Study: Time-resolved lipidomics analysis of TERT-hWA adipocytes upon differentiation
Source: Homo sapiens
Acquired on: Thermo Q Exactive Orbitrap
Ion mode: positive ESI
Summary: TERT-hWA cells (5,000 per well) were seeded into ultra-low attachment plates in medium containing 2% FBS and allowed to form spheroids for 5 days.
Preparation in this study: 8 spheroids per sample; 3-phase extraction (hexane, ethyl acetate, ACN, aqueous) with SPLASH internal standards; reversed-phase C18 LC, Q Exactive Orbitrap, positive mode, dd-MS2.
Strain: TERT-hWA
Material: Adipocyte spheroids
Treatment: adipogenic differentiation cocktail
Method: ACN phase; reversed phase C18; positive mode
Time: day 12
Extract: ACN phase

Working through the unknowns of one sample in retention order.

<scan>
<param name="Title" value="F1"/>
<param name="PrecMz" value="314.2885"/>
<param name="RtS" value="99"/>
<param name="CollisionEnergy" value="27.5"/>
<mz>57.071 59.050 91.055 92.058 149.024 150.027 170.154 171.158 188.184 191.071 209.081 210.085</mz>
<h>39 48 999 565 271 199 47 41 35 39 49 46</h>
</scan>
C18H37N2O2+; most likely C18H36N2O2 as [M+H]+. No structure assigned. The selected precursor is its M+1 isotope peak. The spectrum may be mixed.

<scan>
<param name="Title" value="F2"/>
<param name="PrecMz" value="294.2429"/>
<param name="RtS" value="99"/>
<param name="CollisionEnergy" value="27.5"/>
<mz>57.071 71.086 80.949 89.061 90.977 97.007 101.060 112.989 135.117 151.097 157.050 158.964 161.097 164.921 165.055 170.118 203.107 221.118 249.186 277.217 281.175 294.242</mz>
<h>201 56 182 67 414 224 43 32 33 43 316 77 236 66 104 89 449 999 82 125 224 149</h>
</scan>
Best ion formula, uncertain: C18H32NO2+. Another ion of the same compound would help confirm this. Some main peaks are unassigned, so the spectrum may be mixed. The spectrum may be mixed.

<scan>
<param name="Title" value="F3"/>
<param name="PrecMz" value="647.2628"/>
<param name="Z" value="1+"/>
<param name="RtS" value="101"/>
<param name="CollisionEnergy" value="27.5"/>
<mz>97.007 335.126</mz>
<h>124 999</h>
<annotation>"" "C19H20NaO4+"</annotation>
</scan>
[2M+Na]+ of C19H20O4; probably Benzyl butyl phthalate, CCCCOC(=O)c1ccccc1C(=O)OCc1ccccc1 or a near isomer. Likely class: Benzene and substituted derivatives. Another ion of the same compound would help confirm this.

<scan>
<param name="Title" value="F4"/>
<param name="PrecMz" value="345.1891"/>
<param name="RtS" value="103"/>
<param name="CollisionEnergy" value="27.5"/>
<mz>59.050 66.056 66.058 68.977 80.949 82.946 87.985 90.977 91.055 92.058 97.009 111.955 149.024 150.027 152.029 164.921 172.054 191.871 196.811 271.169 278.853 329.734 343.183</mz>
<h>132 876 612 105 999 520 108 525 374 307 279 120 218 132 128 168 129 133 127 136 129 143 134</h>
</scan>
Best ion formula, uncertain: C20H26NO4+. The selected precursor is its M+1 isotope peak. The spectrum may be mixed.

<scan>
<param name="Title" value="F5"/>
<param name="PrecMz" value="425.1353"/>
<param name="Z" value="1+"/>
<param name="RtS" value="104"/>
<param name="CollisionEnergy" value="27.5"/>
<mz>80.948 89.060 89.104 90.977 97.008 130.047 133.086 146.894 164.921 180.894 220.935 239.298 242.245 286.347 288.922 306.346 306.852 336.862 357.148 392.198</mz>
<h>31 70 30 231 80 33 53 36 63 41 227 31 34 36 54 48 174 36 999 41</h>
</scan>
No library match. No formula scored well. By mass alone: 133.086 C6H13O3+, 89.060 C4H9O2+.

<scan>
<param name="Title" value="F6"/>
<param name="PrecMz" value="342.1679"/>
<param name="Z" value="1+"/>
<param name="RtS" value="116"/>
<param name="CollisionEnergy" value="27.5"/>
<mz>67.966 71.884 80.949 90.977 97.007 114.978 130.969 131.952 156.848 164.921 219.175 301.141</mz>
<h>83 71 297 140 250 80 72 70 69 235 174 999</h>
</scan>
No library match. Tentative formulas, best first: C13H29NO7P+, score 0.14.

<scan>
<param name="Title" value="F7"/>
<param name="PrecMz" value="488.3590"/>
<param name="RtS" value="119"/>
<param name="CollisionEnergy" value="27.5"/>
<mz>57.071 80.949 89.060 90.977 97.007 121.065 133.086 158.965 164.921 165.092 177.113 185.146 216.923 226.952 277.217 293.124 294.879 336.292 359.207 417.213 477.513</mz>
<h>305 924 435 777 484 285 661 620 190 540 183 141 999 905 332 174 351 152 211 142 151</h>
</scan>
The ion is C26H50NO7+. Some main peaks are unassigned, so the spectrum may be mixed.

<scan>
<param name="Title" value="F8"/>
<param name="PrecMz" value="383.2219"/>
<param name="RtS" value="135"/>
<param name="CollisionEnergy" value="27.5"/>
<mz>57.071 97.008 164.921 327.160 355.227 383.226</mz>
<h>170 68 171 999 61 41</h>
<annotation>"C4H9+" "" "" "C20H23O4+ loss of C4H8" "C23H31O3+ loss of CO" "precursor"</annotation>
</scan>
Best ion formula, uncertain: C24H31O4+.

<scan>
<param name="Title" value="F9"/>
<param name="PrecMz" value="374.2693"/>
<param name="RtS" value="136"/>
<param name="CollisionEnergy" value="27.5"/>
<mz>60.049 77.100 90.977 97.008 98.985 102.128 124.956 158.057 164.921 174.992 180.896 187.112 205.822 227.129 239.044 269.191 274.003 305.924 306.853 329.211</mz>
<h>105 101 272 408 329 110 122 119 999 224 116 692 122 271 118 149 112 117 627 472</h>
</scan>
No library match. No formula scored well. Neutral losses: C2H7N to 329.211. By mass alone: 102.128 C6H16N+. The spectrum may be mixed.

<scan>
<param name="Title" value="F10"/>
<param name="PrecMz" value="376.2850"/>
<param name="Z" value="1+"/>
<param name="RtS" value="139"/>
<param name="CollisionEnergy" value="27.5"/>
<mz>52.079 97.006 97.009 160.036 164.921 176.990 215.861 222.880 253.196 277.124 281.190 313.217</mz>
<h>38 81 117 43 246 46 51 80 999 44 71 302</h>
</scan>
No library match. Tentative formulas, best first: C23H38NO3+, score 0.14.

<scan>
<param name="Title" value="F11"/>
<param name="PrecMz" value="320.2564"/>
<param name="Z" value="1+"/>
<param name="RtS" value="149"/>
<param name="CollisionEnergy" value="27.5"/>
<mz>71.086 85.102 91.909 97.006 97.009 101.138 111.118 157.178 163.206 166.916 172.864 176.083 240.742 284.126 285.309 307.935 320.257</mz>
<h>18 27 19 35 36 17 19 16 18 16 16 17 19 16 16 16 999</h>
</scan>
The ion is C18H35NNaO2+. Another ion of the same compound would help confirm this.

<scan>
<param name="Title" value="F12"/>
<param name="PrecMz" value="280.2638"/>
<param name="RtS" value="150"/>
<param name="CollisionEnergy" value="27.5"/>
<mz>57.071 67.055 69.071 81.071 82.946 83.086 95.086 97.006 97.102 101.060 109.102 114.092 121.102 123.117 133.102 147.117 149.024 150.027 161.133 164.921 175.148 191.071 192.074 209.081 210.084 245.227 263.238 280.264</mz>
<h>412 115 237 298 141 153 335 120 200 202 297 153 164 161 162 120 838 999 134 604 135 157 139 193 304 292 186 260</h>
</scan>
Best ion formula, uncertain: C18H34NO+. The spectrum may be mixed.

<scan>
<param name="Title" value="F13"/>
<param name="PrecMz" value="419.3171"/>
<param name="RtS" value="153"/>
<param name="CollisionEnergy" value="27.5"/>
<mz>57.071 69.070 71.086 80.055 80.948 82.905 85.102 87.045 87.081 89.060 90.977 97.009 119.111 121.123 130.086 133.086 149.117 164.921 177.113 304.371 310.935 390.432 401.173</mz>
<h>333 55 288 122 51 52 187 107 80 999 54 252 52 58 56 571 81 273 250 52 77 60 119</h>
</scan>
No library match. No formula scored well. By mass alone: 149.117 C7H17O3+, 133.086 C6H13O3+, 130.086 C6H12NO2+, 87.081 C5H11O+, 87.045 C4H7O2+, 85.102 C6H13+, 69.070 C5H9+. Possible markers: 133.086 (polyethylene glycol unit).

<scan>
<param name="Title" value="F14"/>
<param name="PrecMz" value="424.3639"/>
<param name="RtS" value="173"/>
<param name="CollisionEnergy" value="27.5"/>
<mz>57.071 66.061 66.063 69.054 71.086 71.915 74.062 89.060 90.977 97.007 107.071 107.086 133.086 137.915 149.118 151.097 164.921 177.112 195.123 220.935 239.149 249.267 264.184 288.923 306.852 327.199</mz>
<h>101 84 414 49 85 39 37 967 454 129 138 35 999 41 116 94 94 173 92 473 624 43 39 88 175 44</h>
<annotation>"C4H9+" "" "" "" "C5H11+" "" "" "" "" "" "C4H11O3+" "" "" "" "C7H17O3+" "C6H15O4+" "" "" "C8H19O5+" "" "C10H23O6+" "" "" "" "" ""</annotation>
</scan>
[M+NH4]+ of C22H46O6; a weak lead is Laureth-5, CCCCCCCCCCCCOCCOCCOCCOCCOCCO or something close to it. Likely class: Organooxygen compounds.
Candidates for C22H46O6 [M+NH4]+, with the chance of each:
- Laureth-5, CCCCCCCCCCCCOCCOCCOCCOCCOCCO 0.59
- CCCCCCCCCCC(C)OCCOCCOCCOCCOCCO 0.11
- other 0.30

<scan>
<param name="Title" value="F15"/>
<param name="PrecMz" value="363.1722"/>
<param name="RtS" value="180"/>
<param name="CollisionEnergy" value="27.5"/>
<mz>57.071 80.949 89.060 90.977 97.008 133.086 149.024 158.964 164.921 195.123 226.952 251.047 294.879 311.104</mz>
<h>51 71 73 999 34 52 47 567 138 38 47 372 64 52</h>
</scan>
Best ion formula, uncertain: C20H28O4P+. Some main peaks are unassigned, so the spectrum may be mixed. The spectrum may be mixed.

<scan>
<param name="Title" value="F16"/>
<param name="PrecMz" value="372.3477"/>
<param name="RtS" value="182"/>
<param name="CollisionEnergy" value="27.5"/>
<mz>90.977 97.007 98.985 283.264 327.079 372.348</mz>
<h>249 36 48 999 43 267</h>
<annotation>"" "" "" "C18H35O2+ loss of C4H11NO" "" "precursor"</annotation>
</scan>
[M]+ of C22H46NO3; probably 2-hexadecanoyloxyethyl-(2-hydroxyethyl)-dimethylazanium, CCCCCCCCCCCCCCCC(=O)OCC[N+](C)(C)CCO or a near isomer. The spectrum may be mixed.
Candidates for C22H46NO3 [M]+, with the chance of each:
- 2-hexadecanoyloxyethyl-(2-hydroxyethyl)-dimethylazanium, CCCCCCCCCCCCCCCC(=O)OCC[N+](C)(C)CCO 0.70
- other 0.30

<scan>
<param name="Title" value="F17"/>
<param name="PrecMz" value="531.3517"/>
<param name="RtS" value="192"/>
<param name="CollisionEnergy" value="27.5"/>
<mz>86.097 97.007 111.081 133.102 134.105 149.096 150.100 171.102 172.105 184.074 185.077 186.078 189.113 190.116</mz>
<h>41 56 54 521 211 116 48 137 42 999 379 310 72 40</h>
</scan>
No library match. No formula scored well. By mass alone: 171.102 C9H15O3+, 149.096 C10H13O+, 133.102 C10H13+, 111.081 C7H11O+.

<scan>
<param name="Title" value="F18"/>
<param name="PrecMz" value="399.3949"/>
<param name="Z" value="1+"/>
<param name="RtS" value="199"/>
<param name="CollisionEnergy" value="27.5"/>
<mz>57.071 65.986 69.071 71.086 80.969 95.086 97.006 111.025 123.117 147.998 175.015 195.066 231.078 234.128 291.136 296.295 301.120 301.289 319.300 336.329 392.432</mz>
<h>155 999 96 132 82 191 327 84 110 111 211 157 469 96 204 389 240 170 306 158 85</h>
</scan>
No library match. No formula scored well. By mass alone: 123.117 C9H15+, 95.086 C7H11+.

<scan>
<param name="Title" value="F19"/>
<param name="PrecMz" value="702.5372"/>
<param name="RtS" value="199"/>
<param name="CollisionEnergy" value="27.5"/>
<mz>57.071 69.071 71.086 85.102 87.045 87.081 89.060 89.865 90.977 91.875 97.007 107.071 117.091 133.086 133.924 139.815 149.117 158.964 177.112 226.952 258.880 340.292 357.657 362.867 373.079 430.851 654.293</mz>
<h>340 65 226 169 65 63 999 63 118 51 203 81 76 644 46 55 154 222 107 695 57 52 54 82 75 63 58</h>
<annotation>"C4H9+" "C5H9+" "C5H11+" "C6H13+" "C4H7O2+" "C5H11O+" "C4H9O2+" "" "" "" "" "C4H11O3+" "C6H13O2+" "C6H13O3+" "" "" "C7H17O3+" "" "C8H17O4+" "" "" "" "" "" "" "" ""</annotation>
</scan>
[M+NH4]+ of C35H72O12; a weak lead is CCCCCCCCCCCCCOCCOCCOCCOCCOCCOCCOCCOCCOCCOCCOCCO or something close to it. Likely class: Organooxygen compounds.
Candidates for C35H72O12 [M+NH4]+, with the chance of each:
- CCCCCCCCCCCCCOCCOCCOCCOCCOCCOCCOCCOCCOCCOCCOCCO 0.52
- other 0.48
